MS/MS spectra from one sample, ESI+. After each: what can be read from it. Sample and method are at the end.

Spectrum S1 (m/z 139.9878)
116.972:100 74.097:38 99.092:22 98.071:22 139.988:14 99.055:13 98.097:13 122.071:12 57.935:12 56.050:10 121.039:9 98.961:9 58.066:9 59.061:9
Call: Probably not a sample metabolite as such: nickel adduct ion, NiC4H6N2+. It comes off at 344 s.

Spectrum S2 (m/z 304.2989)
304.299:100[precursor] 91.054:50[C7H7+] 212.237:28[C14H30N+] 58.066:17[C3H8N+] 213.241:2 92.057:2
Call: Likely Benzododecinium, CCCCCCCCCCCC[N+](C)(C)Cc1ccccc1 or a close isomer (C21H38N, [M]+). Class: Benzene and substituted derivatives. It comes off at 257 s.
Ranked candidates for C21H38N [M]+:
  Benzododecinium, CCCCCCCCCCCC[N+](C)(C)Cc1ccccc1, p=0.70
  none of these, p=0.30

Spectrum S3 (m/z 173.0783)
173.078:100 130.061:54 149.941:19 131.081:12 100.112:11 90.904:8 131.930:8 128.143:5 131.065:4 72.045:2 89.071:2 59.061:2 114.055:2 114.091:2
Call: Ion formula probably C6H14NaO4+. Another ion of the same compound would help confirm this. It comes off at 353 s.

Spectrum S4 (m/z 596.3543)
564.329:100[C32H47NNaO6+] 411.287:85[C25H40NaO3+] 596.350:22[precursor] 122.081:19[C4H12NO3+] 428.292:17[C28H39NNaO+] 565.333:17 520.339:16[C31H47NNaO4+] 488.311:12 412.291:10 106.050:4[C3H8NO3+] 504.307:4 140.068:3 95.085:3 460.317:3
Call: Likely formula C33H51NO7 ([M+Na]+, ion C33H51NNaO7+). It comes off at 325 s.

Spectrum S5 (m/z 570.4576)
89.060:100[C4H9O2+] 133.086:63[C6H13O3+] 71.086:33[C5H11+] 57.070:31[C4H9+] 85.101:22[C6H13+] 177.112:20[C8H17O4+] 371.228:10[C16H35O9+] 87.044:5[C4H7O2+] 553.431:5[C29H61O9+] 73.065:5[C4H9O+] 117.091:4[C6H13O2+] 447.347:4 99.117:4 221.138:4
Call: Tentatively CCCCCCCCCCCCCOCCOCCOCCOCCOCCOCCOCCOCCO or a related isomer (C29H60O9, [M+NH4]+). It comes off at 299 s.
Ranked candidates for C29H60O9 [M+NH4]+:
  CCCCCCCCCCCCCOCCOCCOCCOCCOCCOCCOCCOCCO, p=0.41
  CC(C)CCCCCCCCCCOCCOCCOCCOCCOCCOCCOCCOCCO, p=0.10
  none of these, p=0.49

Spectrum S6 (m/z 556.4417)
89.060:100[C4H9O2+] 133.086:48[C6H13O3+] 57.070:25[C4H9+] 71.086:24[C5H11+] 85.101:18[C6H13+] 177.112:14[C8H17O4+] 73.065:7[C4H9O+] 257.247:6[C16H33O2+] 117.091:5[C6H13O2+] 87.044:4[C4H7O2+] 97.101:4 539.415:4 371.227:3 301.273:3
Call: Likely Octaethylene glycol monododecyl ether, CCCCCCCCCCCCOCCOCCOCCOCCOCCOCCOCCOCCO or a close isomer (C28H58O9, [M+NH4]+). It comes off at 293 s.
Ranked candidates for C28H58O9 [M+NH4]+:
  Octaethylene glycol monododecyl ether, CCCCCCCCCCCCOCCOCCOCCOCCOCCOCCOCCOCCO, p=0.74
  none of these, p=0.26

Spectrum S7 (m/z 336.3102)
89.060:100 151.097:57[C6H15O4+] 57.070:28[C4H9+] 133.086:26 71.086:24[C5H11+] 85.101:16[C6H13+] 319.284:15[C18H39O4+] 95.086:7[C7H11+] 81.070:6[C6H9+] 107.070:5[C4H11O3+] 109.101:4[C8H13+] 67.055:4 97.101:3 69.070:3
Call: Likely Triethylene Glycol Monododecyl Ether, CCCCCCCCCCCCOCCOCCOCCO or a close isomer (C18H38O4, [M+NH4]+). It comes off at 298 s.
Ranked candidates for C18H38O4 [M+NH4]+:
  Triethylene Glycol Monododecyl Ether, CCCCCCCCCCCCOCCOCCOCCO, p=0.79
  2-[2-[2-(10-methylundecoxy)ethoxy]ethoxy]ethanol, CC(C)CCCCCCCCCOCCOCCOCCO, p=0.03
  none of these, p=0.18

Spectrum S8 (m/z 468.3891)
89.060:100 133.086:45 57.070:26[C4H9+] 71.086:25[C5H11+] 85.101:17[C6H13+] 177.112:13 451.363:12[C24H51O7+] 283.175:10[C12H27O7+] 257.247:6[C16H33O2+] 73.065:5[C4H9O+] 409.272:4 97.101:3 99.117:3 117.091:3
Call: Tentatively Hexaethylene glycol monododecyl ether, CCCCCCCCCCCCOCCOCCOCCOCCOCCOCCO or a related isomer (C24H50O7, [M+NH4]+). It comes off at 296 s.
Ranked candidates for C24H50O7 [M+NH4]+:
  Hexaethylene glycol monododecyl ether, CCCCCCCCCCCCOCCOCCOCCOCCOCCOCCO, p=0.57
  none of these, p=0.43

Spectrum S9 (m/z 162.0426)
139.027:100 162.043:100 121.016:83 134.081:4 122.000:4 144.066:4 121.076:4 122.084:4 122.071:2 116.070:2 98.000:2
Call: Probably not a sample metabolite as such: calcium adduct ion, CaC2H10N4O2+. It comes off at 356 s.

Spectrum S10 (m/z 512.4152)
89.060:100[C4H9O2+] 133.086:51[C6H13O3+] 57.070:27[C4H9+] 71.086:25[C5H11+] 85.101:19[C6H13+] 177.112:16[C8H17O4+] 495.389:8[C26H55O8+] 327.201:6[C14H31O8+] 73.065:6[C4H9O+] 257.247:6[C16H33O2+] 117.091:5[C6H13O2+] 97.101:4[C7H13+] 87.044:4 99.117:4
Call: Tentatively Dodecylheptaglycol, CCCCCCCCCCCCOCCOCCOCCOCCOCCOCCOCCO or a related isomer (C26H54O8, [M+NH4]+). It comes off at 295 s.
Ranked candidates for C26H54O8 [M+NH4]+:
  Dodecylheptaglycol, CCCCCCCCCCCCOCCOCCOCCOCCOCCOCCOCCO, p=0.54
  none of these, p=0.46

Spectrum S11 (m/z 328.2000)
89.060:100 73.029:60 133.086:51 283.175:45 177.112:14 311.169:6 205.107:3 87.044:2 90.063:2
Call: Small ions: 133.086 C6H13O3+, 89.060 C4H9O2+, 73.029 C3H5O2+. Possible markers: 133.086 (polyethylene glycol unit), 89.060 (polyethylene glycol unit). It comes off at 354 s.

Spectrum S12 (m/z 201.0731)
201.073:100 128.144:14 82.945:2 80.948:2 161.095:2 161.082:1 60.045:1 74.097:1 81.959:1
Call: Likely inorganic or metal-containing ion. This scan alone may not settle the call. It comes off at 353 s.

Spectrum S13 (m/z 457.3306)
397.310:100[C27H41O2+] 95.086:56[C7H11+] 109.101:54[C8H13+] 205.195:49[C15H25+] 177.091:49[C11H13O2+] 219.211:48[C16H27+] 191.107:39[C12H15O2+] 179.107:36[C11H15O2+] 123.117:35[C9H15+] 219.138:33[C14H19O2+] 151.148:30[C11H19+] 217.122:29[C14H17O2+] 259.169:26[C17H23O2+] 203.106:26[C13H15O2+]
Call: Likely formula C29H44O4 ([M+H]+, ion C29H45O4+). It comes off at 348 s.

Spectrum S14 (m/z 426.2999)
180.102:100[C10H14NO2+] 134.096:85[C9H12N+] 95.085:11[C7H11+] 59.061:10 81.070:8[C6H9+] 93.070:7[C7H9+] 109.101:7[C8H13+] 121.101:7[C9H13+] 97.065:7[C6H9O+] 135.117:5[C10H15+] 426.301:5[precursor] 107.085:5[C8H11+] 181.105:5 123.117:4
Call: Tentatively Spongidepsin, C#CCCCC1CC(C)CCC(C)CC(C)C(=O)N(C)C(Cc2ccccc2)C(=O)O1 or a related isomer (C27H39NO3, [M+H]+). It comes off at 315 s.
Ranked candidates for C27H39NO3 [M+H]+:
  Spongidepsin, C#CCCCC1CC(C)CCC(C)CC(C)C(=O)N(C)C(Cc2ccccc2)C(=O)O1, p=0.26
  none of these, p=0.74

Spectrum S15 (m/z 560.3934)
500.373:100[C31H50NO4+] 560.394:85[precursor] 186.112:65[C9H16NO3+] 315.268:33[C22H35O+] 177.164:32[C13H21+] 95.085:29[C7H11+] 297.257:27[C22H33+] 109.101:23[C8H13+] 271.241:20[C20H31+] 215.179:20[C16H23+] 163.148:19[C12H19+] 501.376:16 82.065:15[C5H8N+] 121.101:15[C9H13+]
Call: Likely formula C33H53NO6 ([M+H]+, ion C33H54NO6+). It comes off at 310 s.

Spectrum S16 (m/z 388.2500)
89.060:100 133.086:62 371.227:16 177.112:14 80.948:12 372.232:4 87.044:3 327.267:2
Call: Candidate ion formulas, none certain: C20H38NO4S+ (score 0.41, explains 59%). Small ions: 133.086 C6H13O3+, 89.060 C4H9O2+. Possible markers: 133.086 (polyethylene glycol unit), 89.060 (polyethylene glycol unit). It comes off at 354 s.

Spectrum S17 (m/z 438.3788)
89.060:100 133.086:68 239.149:56[C10H23O6+] 71.086:32[C5H11+] 57.070:30[C4H9+] 85.101:20[C6H13+] 421.352:12[C23H49O6+] 177.112:11 398.266:6 151.096:6[C6H15O4+] 195.122:4[C8H19O5+] 240.153:3 99.117:3 107.070:2
Call: Likely formula C23H48O6 ([M+NH4]+, ion C23H52NO6+). Class: Organooxygen compounds. It comes off at 300 s.
Ranked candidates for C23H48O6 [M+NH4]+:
  2-[2-[2-[2-(2-tridecoxyethoxy)ethoxy]ethoxy]ethoxy]ethanol, CCCCCCCCCCCCCOCCOCCOCCOCCOCCO, p=0.30
  CCCCCCCCCCCC(C)OCCOCCOCCOCCOCCO (in silico), p=0.07
  none of these, p=0.63

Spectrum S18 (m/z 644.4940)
89.060:100[C4H9O2+] 133.086:49[C6H13O3+] 57.070:26[C4H9+] 71.086:24[C5H11+] 177.112:18[C8H17O4+] 85.101:17[C6H13+] 117.091:8[C6H13O2+] 73.065:8[C4H9O+] 87.044:6[C4H7O2+] 257.247:6[C16H33O2+] 447.346:4 97.101:3 301.274:3 69.070:3
Call: Tentatively CCCCCCCCCCCCOCCOCCOCCOCCOCCOCCOCCOCCOCCOCCO or a related isomer (C32H66O11, [M+NH4]+). It comes off at 293 s.
Ranked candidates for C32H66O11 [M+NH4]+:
  CCCCCCCCCCCCOCCOCCOCCOCCOCCOCCOCCOCCOCCOCCO, p=0.54
  none of these, p=0.46

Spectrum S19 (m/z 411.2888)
395.294:100 95.085:94[C7H11+] 177.164:86[C13H21+] 107.085:77[C8H11+] 205.195:77[C15H25+] 243.138:68[C16H19O2+] 189.164:67[C14H21+] 109.101:64[C8H13+] 163.148:61[C12H19+] 121.101:52[C9H13+] 93.070:52[C7H9+] 81.070:52[C6H9+] 297.257:50[C22H33+] 123.117:45[C9H15+]
Call: Ion formula probably C27H39O3+. It comes off at 333 s.

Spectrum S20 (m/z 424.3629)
89.060:100 133.086:45 57.070:27[C4H9+] 71.086:24[C5H11+] 85.101:19[C6H13+] 407.337:17[C22H47O6+] 239.149:14[C10H23O6+] 177.112:9 73.065:4[C4H9O+] 257.247:4 97.101:4 151.097:3 99.117:3 195.123:3
Call: Tentatively Laureth-5, CCCCCCCCCCCCOCCOCCOCCOCCOCCO or a related isomer (C22H46O6, [M+NH4]+). It comes off at 297 s.
Ranked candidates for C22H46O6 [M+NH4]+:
  Laureth-5, CCCCCCCCCCCCOCCOCCOCCOCCOCCO, p=0.69
  CCCCCC(C)CCCCCOCCOCCOCCOCCOCCO, p=0.07
  CCCCCCCCC(C)CCOCCOCCOCCOCCOCCO, p=0.06
  CCCCCCC(C)CCCCOCCOCCOCCOCCOCCO, p=0.03
  none of these, p=0.15

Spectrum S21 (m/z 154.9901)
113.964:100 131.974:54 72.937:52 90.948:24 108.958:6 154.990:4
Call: Likely inorganic or metal-containing ion. It comes off at 270 s.

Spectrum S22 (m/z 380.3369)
89.060:100 133.086:36 195.123:28[C8H19O5+] 57.070:27[C4H9+] 363.311:27[C20H43O5+] 71.086:23[C5H11+] 85.101:16[C6H13+] 177.112:8 107.070:6[C4H11O3+] 151.097:5[C6H15O4+] 97.101:3 73.065:3 364.315:3 345.279:3
Call: Likely 3,6,9,12-Tetraoxatetracosan-1-ol, CCCCCCCCCCCCOCCOCCOCCOCCO or a close isomer (C20H42O5, [M+NH4]+). It comes off at 297 s.
Ranked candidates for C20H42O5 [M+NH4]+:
  3,6,9,12-Tetraoxatetracosan-1-ol, CCCCCCCCCCCCOCCOCCOCCOCCO, p=0.80
  2-[2-[2-[2-(5-methylundecoxy)ethoxy]ethoxy]ethoxy]ethanol, CCCCCCC(C)CCCCOCCOCCOCCOCCO, p=0.05
  none of these, p=0.15

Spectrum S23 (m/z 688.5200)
89.060:100[C4H9O2+] 133.086:48[C6H13O3+] 57.070:23[C4H9+] 71.086:22[C5H11+] 85.101:17[C6H13+] 177.112:17[C8H17O4+] 87.044:9[C4H7O2+] 73.065:9[C4H9O+] 117.091:8[C6H13O2+] 257.247:5[C16H33O2+] 97.101:4 447.347:3 111.117:3 301.272:3
Call: Tentatively CCCCCCCCCCCCOCCOCCOCCOCCOCCOCCOCCOCCOCCOCCOCCO or a related isomer (C34H70O12, [M+NH4]+). It comes off at 291 s.
Ranked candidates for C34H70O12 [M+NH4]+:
  CCCCCCCCCCCCOCCOCCOCCOCCOCCOCCOCCOCCOCCOCCOCCO, p=0.57
  none of these, p=0.43

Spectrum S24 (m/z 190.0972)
190.096:100[precursor] 107.060:34[C6H7N2+] 125.071:31[C6H9N2O+] 73.029:17 84.044:17[C4H6NO+] 148.087:13[C8H10N3+] 118.086:9 66.034:8[C4H4N+] 104.008:6 173.081:5 149.081:5 149.070:4[C8H9N2O+] 172.086:4[C10H10N3+] 130.024:2
Call: Likely formula C10H11N3O ([M+H]+, ion C10H12N3O+). It comes off at 358 s.
Ranked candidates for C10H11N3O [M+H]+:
  Cc1cc(C)n2c(=O)cc(C)nc2n1 (in silico), p=0.12
  none of these, p=0.88

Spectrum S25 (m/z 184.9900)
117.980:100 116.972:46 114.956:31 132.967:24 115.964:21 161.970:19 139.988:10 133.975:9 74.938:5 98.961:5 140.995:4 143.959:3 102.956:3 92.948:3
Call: Likely inorganic or metal-containing ion. It comes off at 356 s.

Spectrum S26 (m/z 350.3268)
151.096:100[C6H15O4+] 89.060:90 71.086:39[C5H11+] 57.070:36[C4H9+] 85.101:23[C6H13+] 133.086:19 95.085:10[C7H11+] 81.070:8[C6H9+] 109.101:7[C8H13+] 107.070:7[C4H11O3+] 333.301:7[C19H41O4+] 123.117:5[C9H15+] 107.085:3 152.100:3
Call: Tentatively 2-[2-(2-tridecoxyethoxy)ethoxy]ethanol, CCCCCCCCCCCCCOCCOCCOCCO or a related isomer (C19H40O4, [M+NH4]+). Class: Organooxygen compounds. It comes off at 304 s.
Ranked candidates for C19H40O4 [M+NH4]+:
  2-[2-(2-tridecoxyethoxy)ethoxy]ethanol, CCCCCCCCCCCCCOCCOCCOCCO, p=0.57
  2-[2-[2-(11-methyldodecoxy)ethoxy]ethoxy]ethanol, CC(C)CCCCCCCCCCOCCOCCOCCO, p=0.07
  none of these, p=0.36

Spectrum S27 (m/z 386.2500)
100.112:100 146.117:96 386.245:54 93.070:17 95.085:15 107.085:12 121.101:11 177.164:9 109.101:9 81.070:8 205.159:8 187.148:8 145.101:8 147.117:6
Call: Small ions: 147.117 C11H15+, 146.117 C7H16NO2+, 145.101 C11H13+, 121.101 C9H13+, 109.101 C8H13+, 107.085 C8H11+, 100.112 C6H14N+, 95.085 C7H11+, 93.070 C7H9+, 81.070 C6H9+. It comes off at 303 s.

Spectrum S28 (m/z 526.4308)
89.060:100 133.086:65 71.086:31[C5H11+] 57.070:31[C4H9+] 85.101:21[C6H13+] 177.112:18 327.201:18[C14H31O8+] 509.405:6[C27H57O8+] 87.044:4 484.310:3 99.117:3 447.348:3 73.065:3 117.091:3
Call: Tentatively CCCCCCCCCCCCCOCCOCCOCCOCCOCCOCCOCCO or a related isomer (C27H56O8, [M+NH4]+). It comes off at 299 s.
Ranked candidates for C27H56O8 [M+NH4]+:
  CCCCCCCCCCCCCOCCOCCOCCOCCOCCOCCOCCO, p=0.69
  CC(C)CCCCCCCCCCOCCOCCOCCOCCOCCOCCOCCO, p=0.04
  none of these, p=0.27

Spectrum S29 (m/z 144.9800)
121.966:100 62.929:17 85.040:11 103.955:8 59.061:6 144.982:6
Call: Likely inorganic or metal-containing ion. This scan alone may not settle the call. It comes off at 354 s.

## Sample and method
Source given for the study: environmental samples
MS platform: Q Exactive
Preparation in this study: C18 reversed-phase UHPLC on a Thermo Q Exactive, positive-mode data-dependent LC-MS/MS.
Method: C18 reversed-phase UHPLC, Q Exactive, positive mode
Dataset: EMP 500 Metabolomics
